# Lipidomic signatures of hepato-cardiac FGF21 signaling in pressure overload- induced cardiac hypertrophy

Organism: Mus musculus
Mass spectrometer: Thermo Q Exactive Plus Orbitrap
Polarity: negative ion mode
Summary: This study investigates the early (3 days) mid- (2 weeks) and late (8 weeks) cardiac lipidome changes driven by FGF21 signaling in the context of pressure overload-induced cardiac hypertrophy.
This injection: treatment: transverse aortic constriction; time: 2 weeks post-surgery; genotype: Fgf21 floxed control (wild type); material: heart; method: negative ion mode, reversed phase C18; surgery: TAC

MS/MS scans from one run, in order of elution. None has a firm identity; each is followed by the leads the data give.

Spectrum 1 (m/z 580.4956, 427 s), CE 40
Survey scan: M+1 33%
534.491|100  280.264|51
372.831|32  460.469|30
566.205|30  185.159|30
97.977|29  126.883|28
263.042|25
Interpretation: Tentative composition C35H66NO5-.

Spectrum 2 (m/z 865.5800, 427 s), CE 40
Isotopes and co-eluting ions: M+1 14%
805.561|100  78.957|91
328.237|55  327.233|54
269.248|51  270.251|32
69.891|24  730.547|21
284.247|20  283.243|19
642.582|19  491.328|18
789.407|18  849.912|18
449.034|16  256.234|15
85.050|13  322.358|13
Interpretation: The ion is C48H83NO10P-. What was isolated is the M+1 isotope of that ion.

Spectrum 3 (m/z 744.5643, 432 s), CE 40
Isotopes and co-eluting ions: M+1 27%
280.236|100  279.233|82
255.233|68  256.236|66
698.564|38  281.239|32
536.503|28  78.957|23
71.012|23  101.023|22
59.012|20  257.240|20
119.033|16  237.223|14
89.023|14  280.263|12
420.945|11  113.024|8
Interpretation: Tentative composition C41H78NO10-. Much of the strong signal is not assigned to this ion.

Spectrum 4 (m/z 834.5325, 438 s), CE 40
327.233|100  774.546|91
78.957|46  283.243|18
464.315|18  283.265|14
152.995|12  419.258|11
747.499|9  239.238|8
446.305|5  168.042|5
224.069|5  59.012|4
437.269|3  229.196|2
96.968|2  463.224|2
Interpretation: The ion is C46H77NO10P-. The spectrum may be mixed.

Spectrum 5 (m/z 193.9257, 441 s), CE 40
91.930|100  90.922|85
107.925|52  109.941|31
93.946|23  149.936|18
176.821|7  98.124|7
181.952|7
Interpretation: Likely inorganic or metal-containing ion.

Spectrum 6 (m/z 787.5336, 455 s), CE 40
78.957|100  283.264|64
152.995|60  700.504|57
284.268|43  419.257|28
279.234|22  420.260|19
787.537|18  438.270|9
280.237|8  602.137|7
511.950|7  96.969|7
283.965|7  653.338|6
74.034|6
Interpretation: The ion is C42H77NO10P-. What was isolated is the M+1 isotope of that ion.

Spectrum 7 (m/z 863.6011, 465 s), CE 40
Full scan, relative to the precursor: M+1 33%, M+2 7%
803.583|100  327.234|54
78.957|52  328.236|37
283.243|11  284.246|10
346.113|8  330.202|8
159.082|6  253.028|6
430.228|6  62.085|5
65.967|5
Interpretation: [M+HCOO]- of PC O-40:7, C48H84NO7P. What was isolated is the M+1 isotope of that ion.

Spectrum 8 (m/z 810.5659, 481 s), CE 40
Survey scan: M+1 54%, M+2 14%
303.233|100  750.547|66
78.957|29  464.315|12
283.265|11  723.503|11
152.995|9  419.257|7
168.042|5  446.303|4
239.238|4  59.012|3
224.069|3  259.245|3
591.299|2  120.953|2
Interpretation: Likely formula C44H80NO7P ([M+HCOO]-, ion C45H81NO9P-).

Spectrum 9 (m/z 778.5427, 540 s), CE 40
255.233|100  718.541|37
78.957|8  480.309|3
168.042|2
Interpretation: Likely formula C44H78NO8P ([M-H]-, ion C44H77NO8P-). The spectrum may be mixed.
Fragment ions: 255.233 = C16H31O2-
Structure candidates for C44H78NO8P [M-H]-, most likely first: PE-NMe(16:0/22:5(4Z,7Z,10Z,13Z,16Z)), CCCCCC=CCC=CCC=CCC=CCC=CCCC(=O)OC(COC(=O)CCCCCCCCCCCCCCC)COP(=O)(O)OCCNC: 11% | PE-NMe(22:5(4Z,7Z,10Z,13Z,16Z)/16:0), CCCCCC=CCC=CCC=CCC=CCC=CCCC(=O)OCC(COP(=O)(O)OCCNC)OC(=O)CCCCCCCCCCCCCCC: 7% | not listed: 82%

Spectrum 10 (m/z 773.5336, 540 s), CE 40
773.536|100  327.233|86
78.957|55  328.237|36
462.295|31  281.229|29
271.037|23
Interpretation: The ion is C45H75NO7P-. What was isolated is the M+1 isotope of that ion.

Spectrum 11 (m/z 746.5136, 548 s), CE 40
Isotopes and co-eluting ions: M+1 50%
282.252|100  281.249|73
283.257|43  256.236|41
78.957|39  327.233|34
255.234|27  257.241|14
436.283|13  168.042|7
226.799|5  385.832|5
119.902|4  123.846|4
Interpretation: Tentative composition C43H73NO7P-.

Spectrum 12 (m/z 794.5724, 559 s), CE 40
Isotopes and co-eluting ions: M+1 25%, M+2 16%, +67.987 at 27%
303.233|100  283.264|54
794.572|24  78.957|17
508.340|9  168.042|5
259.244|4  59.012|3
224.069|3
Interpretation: Likely formula C45H82NO8P ([M-H]-, ion C45H81NO8P-).
Fragment ions: 283.264 = C18H35O2- | 303.233 = C20H31O2- | 508.340 = C25H51NO7P- | 794.572 = C45H81NO8P- (precursor)
Structure candidates for C45H82NO8P [M-H]-, most likely first: PE-NMe2(18:0/20:4(5Z,8Z,11Z,14Z)), CCCCCC=CCC=CCC=CCC=CCCCC(=O)OC(COC(=O)CCCCCCCCCCCCCCCCC)COP(=O)(O)OCCN(C)C: 30% | PE-NMe2(20:4(8Z,11Z,14Z,17Z)/18:0), CCC=CCC=CCC=CCC=CCCCCCCC(=O)OCC(COP(=O)(O)OCCN(C)C)OC(=O)CCCCCCCCCCCCCCCCC: 10% | not listed: 60%

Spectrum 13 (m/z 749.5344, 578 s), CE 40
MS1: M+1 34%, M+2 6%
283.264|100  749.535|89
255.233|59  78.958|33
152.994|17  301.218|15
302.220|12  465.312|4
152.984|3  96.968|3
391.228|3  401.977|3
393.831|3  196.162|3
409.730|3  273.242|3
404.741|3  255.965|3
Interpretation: Probably PE O-38:6, C43H76NO7P, as [M-H]-. What was isolated is the M+1 isotope of that ion.

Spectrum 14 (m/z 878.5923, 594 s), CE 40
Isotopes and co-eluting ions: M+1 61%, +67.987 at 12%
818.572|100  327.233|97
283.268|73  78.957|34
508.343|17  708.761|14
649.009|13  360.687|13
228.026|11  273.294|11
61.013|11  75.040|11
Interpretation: Tentatively the lipid PC 40:6 (C48H84NO8P, [M+HCOO]-). This scan alone may not settle the call.
Fragment ions: 327.233 = C22H31O2- | 508.343 = C32H46NO4- | 818.572 = C47H81NO8P- loss of C2H4O2

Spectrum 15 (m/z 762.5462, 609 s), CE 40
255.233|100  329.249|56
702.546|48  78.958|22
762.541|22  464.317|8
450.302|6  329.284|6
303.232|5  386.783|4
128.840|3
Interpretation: Tentative composition C44H77NO7P-. The spectrum may be mixed.
Fragment ions: 255.233 = C16H31O2- | 303.232 = C20H31O2- | 329.249 = C22H33O2- | 329.284 = C23H37O- | 762.541 = C44H77NO7P- (precursor)

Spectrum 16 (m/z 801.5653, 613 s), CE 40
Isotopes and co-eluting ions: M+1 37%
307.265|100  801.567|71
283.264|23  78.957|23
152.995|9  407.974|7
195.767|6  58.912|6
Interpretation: Tentatively the lipid PE O-42:8 (C47H80NO7P, [M-H]-). What was isolated is the M+1 isotope of that ion.

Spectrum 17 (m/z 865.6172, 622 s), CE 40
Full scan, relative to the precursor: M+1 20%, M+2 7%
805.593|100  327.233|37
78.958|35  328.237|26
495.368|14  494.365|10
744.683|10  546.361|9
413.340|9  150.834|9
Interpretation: The ion is C49H87NO9P-. What was isolated is the M+1 isotope of that ion.

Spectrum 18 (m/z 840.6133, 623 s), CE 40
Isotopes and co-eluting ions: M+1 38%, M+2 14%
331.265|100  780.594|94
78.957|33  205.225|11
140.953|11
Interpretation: Tentatively the lipid PE O-40:4 (C45H84NO7P, [M+CH3COO]-).

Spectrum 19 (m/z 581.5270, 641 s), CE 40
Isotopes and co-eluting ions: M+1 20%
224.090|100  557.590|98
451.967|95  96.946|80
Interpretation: Likely inorganic or metal-containing ion.

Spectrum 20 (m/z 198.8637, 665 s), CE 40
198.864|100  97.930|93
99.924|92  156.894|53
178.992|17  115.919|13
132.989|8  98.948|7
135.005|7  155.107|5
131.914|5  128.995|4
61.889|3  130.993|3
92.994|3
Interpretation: Likely inorganic or metal-containing ion.

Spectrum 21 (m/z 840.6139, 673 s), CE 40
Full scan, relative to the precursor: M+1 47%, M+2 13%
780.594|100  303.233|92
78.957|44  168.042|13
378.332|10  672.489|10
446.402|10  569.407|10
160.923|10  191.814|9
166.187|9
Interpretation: Tentative composition C47H87NO9P-.

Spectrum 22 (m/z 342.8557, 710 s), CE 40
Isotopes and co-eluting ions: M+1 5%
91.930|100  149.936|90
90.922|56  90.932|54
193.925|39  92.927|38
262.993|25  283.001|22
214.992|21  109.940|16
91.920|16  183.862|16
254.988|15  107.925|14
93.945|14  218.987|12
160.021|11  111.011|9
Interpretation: Likely inorganic or metal-containing ion.

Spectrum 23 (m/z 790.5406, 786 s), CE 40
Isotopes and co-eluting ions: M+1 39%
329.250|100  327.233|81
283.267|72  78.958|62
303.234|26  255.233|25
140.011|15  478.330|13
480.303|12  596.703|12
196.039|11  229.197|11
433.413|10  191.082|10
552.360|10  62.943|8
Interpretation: Likely formula C45H78NO8P ([M-H]-, ion C45H77NO8P-).
Fragment ions: 140.011 = C6H4O4-• | 255.233 = C16H31O2- | 327.233 = C22H31O2- | 478.330 = C24H49NO6P-

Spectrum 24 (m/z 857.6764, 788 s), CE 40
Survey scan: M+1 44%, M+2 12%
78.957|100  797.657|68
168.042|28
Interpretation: The ion is C48H94N2O8P-. Much of the strong signal is not assigned to this ion.

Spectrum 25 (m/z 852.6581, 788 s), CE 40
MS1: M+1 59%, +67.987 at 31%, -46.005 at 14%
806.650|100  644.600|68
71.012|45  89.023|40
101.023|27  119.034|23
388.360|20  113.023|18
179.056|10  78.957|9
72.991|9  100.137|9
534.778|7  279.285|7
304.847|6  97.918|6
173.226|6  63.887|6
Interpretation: The ion is C49H90NO10-.
